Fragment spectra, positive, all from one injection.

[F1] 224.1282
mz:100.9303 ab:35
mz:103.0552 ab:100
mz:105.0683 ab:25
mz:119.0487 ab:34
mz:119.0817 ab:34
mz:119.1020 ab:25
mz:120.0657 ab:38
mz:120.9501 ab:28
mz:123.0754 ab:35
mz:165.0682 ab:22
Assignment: Ion formula probably C12H18NO3+. Some main peaks are unassigned, so the spectrum may be mixed. Elutes at 21.3 min.

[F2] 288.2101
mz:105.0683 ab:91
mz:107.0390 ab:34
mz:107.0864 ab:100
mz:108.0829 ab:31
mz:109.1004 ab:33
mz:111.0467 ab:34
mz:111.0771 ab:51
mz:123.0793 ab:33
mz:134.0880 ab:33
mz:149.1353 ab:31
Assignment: Unassigned. Elutes at 21.3 min.

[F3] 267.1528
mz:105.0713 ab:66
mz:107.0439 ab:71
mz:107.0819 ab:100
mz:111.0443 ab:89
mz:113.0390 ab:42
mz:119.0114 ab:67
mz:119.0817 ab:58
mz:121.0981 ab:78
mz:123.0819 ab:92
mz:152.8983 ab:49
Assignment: No confident match or formula. Elutes at 21.4 min.

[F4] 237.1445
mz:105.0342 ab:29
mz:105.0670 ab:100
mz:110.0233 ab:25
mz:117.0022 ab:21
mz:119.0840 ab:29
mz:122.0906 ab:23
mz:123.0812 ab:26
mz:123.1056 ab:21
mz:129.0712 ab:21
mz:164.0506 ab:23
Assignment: Not annotated. Elutes at 21.4 min.

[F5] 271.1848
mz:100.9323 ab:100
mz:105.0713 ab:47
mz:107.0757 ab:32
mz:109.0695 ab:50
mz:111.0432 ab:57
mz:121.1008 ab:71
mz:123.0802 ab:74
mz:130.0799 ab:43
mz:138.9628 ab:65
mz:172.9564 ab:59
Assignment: Low-mass fragments fit 121.1008 C9H13+. Elutes at 21.4 min.

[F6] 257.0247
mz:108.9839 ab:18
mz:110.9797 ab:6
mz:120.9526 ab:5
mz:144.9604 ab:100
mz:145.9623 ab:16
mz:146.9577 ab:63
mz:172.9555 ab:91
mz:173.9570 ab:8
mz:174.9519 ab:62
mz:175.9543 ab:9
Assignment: Reads as inorganic or metal-containing ion. (p = 0.80). Elutes at 21.4 min.

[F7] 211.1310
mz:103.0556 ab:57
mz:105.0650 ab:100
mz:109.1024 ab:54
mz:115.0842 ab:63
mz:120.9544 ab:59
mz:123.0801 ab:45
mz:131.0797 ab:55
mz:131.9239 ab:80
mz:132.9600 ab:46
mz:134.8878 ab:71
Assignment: Unassigned. Elutes at 21.5 min.

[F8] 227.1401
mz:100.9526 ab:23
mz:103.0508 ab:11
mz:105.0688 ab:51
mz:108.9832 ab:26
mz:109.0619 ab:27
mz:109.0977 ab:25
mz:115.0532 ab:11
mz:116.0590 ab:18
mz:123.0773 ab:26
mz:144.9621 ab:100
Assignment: Low-mass fragments fit 103.0508 C3H7N2O2+. Elutes at 21.5 min.

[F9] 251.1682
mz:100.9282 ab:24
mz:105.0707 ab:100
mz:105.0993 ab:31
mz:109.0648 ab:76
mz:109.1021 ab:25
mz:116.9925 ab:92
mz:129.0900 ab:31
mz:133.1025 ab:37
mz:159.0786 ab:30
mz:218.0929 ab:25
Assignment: Unknown. Elutes at 21.5 min.

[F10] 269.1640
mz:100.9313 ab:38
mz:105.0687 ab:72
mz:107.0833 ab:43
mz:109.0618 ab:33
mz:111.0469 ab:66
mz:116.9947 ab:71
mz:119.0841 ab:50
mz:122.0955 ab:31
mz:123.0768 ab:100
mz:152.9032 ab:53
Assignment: No annotation. Elutes at 21.6 min.

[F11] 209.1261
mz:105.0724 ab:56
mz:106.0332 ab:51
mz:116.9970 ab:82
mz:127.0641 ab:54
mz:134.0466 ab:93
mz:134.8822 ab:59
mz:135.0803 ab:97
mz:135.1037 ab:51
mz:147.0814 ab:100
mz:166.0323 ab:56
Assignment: Low-mass fragments fit 134.0466 C5H4N5+. Elutes at 21.6 min.

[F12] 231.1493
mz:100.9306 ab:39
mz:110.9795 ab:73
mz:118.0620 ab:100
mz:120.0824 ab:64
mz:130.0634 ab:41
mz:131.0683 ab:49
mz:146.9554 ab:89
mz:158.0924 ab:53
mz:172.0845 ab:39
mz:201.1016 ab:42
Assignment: Unassigned. Elutes at 21.6 min.

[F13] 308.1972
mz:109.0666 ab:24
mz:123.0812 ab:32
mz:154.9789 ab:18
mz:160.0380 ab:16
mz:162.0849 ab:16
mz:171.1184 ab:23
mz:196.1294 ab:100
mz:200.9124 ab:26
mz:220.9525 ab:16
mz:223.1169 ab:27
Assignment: Not annotated. Elutes at 21.6 min.

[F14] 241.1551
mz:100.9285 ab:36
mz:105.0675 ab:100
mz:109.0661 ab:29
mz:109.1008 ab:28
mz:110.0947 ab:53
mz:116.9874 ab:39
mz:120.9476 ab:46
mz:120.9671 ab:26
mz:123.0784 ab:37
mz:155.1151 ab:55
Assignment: Ion formula probably C12H21N2O3+. Some main peaks are unassigned, so the spectrum may be mixed. Elutes at 21.6 min.

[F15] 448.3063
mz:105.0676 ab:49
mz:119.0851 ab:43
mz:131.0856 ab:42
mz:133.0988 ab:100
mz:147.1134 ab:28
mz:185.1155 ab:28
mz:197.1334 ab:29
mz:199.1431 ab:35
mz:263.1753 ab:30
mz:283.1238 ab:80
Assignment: Ion formula C26H42NO5+; adduct and structure open. Some main peaks are unassigned, so the spectrum may be mixed. Elutes at 21.6 min.

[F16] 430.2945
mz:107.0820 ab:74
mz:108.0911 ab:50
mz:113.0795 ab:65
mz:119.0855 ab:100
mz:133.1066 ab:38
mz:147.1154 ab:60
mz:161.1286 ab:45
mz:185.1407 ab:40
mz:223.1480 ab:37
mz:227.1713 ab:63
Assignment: Ion formula probably C26H40NO4+. This scan alone may not settle the call. Some main peaks are unassigned, so the spectrum may be mixed. Elutes at 21.7 min.

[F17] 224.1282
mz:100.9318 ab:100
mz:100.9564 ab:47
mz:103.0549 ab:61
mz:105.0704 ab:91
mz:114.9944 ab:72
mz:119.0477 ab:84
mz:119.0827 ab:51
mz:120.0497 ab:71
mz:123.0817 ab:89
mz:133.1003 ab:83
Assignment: Ion formula probably C12H18NO3+. This scan alone may not settle the call. Some main peaks are unassigned, so the spectrum may be mixed. Elutes at 21.7 min.

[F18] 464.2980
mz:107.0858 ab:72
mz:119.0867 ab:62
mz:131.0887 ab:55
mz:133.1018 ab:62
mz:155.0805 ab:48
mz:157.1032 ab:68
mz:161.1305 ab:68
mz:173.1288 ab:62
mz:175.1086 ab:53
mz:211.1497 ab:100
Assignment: Low-mass fragments fit 173.1288 C8H17N2O2+, 107.0858 C8H11+. Elutes at 21.8 min.

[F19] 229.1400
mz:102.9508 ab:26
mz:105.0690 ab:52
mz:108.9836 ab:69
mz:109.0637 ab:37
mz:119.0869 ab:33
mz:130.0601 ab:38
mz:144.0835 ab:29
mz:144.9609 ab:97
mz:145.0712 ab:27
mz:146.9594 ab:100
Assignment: Unknown. Elutes at 21.8 min.

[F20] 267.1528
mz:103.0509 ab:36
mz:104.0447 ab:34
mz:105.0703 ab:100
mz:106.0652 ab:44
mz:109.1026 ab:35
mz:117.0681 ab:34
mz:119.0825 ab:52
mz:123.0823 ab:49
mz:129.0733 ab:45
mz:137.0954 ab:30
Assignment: Low-mass fragments fit 106.0652 C7H8N+, 105.0703 C8H9+. Elutes at 21.8 min.

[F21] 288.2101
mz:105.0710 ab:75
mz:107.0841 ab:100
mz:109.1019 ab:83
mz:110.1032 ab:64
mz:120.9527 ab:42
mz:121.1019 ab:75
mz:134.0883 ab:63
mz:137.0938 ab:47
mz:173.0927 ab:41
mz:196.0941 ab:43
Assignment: Unknown. Elutes at 21.8 min.

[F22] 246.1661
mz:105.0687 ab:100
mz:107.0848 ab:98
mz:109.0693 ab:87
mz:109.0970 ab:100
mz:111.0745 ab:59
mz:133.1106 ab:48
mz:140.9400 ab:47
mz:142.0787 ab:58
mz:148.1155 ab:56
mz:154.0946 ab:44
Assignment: Unassigned. Elutes at 21.9 min.

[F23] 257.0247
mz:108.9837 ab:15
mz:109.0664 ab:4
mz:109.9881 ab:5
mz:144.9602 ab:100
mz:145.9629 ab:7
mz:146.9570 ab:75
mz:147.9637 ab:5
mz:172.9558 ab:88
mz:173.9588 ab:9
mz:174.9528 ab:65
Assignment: Reads as inorganic or metal-containing ion. (p = 0.80). Elutes at 21.9 min.

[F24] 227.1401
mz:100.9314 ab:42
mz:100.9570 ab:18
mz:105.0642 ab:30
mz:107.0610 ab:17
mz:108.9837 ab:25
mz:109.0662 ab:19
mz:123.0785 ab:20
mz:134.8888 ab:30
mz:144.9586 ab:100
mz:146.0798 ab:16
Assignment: Ion formula probably C11H19N2O3+. This ion alone may not settle the call. Some main peaks are unassigned, so the spectrum may be mixed. Elutes at 21.9 min.

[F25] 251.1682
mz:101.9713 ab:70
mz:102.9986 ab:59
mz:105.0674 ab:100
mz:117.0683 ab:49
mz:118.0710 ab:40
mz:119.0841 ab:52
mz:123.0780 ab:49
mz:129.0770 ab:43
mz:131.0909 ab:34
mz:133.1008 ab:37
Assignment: No confident match or formula. Elutes at 21.9 min.

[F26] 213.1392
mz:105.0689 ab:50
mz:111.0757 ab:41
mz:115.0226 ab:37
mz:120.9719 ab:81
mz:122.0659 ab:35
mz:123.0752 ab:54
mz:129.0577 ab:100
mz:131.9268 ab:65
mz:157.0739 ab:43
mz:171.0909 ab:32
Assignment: Ion formula probably C14H17N2+. Some main peaks are unassigned, so the spectrum may be mixed. Elutes at 22.0 min.

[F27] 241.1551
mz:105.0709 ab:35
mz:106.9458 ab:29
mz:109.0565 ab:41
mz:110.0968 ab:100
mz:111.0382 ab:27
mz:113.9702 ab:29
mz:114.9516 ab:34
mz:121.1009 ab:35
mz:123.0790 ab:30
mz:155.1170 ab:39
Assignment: Ion formula probably C12H21N2O3+. Some main peaks are unassigned, so the spectrum may be mixed. Elutes at 22.1 min.

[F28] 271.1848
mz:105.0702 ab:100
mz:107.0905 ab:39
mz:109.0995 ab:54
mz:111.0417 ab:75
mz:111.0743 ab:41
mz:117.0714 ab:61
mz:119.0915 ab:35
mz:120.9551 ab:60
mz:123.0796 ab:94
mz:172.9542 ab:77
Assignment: Unknown. Elutes at 22.1 min.

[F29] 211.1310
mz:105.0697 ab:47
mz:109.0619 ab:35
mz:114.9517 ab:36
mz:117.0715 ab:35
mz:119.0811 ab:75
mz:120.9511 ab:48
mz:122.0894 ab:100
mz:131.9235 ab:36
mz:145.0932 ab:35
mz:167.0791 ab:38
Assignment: Low-mass fragments fit 105.0697 C8H9+. Elutes at 22.1 min.

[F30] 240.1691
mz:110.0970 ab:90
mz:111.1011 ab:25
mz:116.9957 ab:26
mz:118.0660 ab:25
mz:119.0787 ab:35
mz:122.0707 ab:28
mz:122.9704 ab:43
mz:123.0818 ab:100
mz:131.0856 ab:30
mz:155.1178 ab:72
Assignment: Low-mass fragments fit 155.1178 C8H15N2O+. Elutes at 22.2 min.

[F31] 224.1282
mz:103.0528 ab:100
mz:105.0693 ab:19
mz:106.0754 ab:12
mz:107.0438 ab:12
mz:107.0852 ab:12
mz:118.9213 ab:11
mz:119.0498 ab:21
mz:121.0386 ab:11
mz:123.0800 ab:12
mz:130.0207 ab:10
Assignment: Ion formula probably C12H18NO3+. Elutes at 22.2 min.

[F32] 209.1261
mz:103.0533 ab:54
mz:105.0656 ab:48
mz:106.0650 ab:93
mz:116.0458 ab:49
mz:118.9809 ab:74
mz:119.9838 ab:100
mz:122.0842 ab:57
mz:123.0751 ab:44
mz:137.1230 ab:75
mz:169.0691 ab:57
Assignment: Low-mass fragments fit 105.0656 C3H9N2O2+. Elutes at 22.2 min.

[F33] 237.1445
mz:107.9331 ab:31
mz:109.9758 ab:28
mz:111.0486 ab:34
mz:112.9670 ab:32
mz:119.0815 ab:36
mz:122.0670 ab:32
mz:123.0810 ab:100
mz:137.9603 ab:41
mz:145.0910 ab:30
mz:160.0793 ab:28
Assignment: Low-mass fragments fit 119.0815 C4H11N2O2+. Elutes at 22.2 min.

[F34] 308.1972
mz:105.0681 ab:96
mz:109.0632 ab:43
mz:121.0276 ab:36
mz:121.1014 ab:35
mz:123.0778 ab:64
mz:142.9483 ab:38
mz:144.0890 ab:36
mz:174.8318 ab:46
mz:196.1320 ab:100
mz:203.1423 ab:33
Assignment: Low-mass fragments fit 121.1014 C9H13+. Elutes at 22.3 min.

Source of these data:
Listed for the study as a whole: rat, mouse
Acquired on: 6530 QTOF/MS
Preparation in this study: Plasma samples from orally dosed animals analysed by LC-MS/MS on an Agilent 6530 QTOF.
This injection: time: 1 h; material: plasma
Study: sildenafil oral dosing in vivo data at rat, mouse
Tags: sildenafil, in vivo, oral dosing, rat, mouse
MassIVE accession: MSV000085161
